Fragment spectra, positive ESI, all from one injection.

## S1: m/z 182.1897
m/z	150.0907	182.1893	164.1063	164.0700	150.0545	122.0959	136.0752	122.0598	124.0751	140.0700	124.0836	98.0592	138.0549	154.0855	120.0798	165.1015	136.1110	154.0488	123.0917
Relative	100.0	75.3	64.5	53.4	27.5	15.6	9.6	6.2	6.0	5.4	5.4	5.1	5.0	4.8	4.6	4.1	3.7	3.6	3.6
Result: Best ion formula, uncertain: C12H24N+. A better scan would help confirm this. It comes off at 0.6 min.

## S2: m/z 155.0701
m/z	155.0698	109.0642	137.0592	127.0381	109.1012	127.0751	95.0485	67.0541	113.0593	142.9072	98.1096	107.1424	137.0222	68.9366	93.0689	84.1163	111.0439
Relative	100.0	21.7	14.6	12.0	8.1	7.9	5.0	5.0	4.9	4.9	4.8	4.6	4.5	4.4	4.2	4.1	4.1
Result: Likely formula C8H10O3 ([M+H]+, ion C8H11O3+). Estimated probability 0.76. It comes off at 0.5 min.
Peak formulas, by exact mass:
- 67.0541 C5H7+
- 93.0689 C7H9+
- 95.0485 C6H7O+
- 109.0642 C7H9O+
- 111.0439 C6H7O2+
- 113.0593 C6H9O2+
- 127.0381 C6H7O3+
- 127.0751 C7H11O2+
- 137.0592 C8H9O2+
- 155.0698 precursor

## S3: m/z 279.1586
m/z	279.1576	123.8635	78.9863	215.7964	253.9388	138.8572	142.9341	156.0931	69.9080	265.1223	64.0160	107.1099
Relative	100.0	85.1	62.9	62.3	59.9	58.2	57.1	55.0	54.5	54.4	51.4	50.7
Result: The ion is C16H23O4+. A better scan would help confirm this. It comes off at 0.4 min.

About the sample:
Source given for the study: environmental samples
Instrument: LTQ Orbitrap Elite
Material: sea spray aerosol on filter
Study: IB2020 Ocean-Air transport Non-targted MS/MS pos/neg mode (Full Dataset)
Tags: Non-targted MS/MS, DOM, Aerosols, Anthropogenic pollution
